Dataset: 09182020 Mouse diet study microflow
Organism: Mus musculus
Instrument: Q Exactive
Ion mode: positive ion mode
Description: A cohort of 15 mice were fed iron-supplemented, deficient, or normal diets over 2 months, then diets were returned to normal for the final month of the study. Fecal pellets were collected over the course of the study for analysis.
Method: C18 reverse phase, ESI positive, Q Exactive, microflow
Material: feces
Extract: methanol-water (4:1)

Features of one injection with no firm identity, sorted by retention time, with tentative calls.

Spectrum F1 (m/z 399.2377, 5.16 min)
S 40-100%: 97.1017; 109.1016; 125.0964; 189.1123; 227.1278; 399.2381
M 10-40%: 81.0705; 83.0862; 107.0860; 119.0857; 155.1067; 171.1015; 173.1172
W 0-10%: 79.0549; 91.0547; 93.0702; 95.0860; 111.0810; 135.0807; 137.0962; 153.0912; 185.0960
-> Ion C21H35O7+, likely [M+H]+ of C21H34O7; structure open. (p = 0.74).
Assigned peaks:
- 79.0549: C6H7+
- 81.0705: C6H9+
- 83.0862: C6H11+
- 91.0547: C7H7+
- 93.0702: C7H9+
- 95.0860: C7H11+
- 97.1017: C7H13+
- 107.0860: C8H11+
- 109.1016: C8H13+
- 111.0810: C7H11O+
- 119.0857: C9H11+
- 125.0964: C8H13O+
- 135.0807: C9H11O+
- 137.0962: C9H13O+
- 153.0912: C9H13O2+
- 155.1067: C9H15O2+
- 171.1015: C9H15O3+
- 173.1172: C9H17O3+
- 185.0960: C13H13O+
- 189.1123: C9H17O4+
- 227.1278: C12H19O4+
- 399.2381: precursor

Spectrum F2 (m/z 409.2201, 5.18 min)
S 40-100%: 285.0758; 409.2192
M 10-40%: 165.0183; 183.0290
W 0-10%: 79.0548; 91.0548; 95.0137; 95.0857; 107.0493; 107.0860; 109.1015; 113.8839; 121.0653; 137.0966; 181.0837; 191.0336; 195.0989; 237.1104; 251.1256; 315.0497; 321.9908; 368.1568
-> Low-mass fragments fit 165.0183 C8H5O4+, 109.1015 C8H13+, 107.0493 C7H7O+, 95.0857 C7H11+.

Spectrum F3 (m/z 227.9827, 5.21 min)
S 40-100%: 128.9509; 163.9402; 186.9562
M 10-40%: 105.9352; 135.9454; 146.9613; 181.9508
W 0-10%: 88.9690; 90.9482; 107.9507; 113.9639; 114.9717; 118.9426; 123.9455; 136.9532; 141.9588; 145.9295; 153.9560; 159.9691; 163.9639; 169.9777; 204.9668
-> Reads as inorganic or metal-containing ion. (p = 0.80)
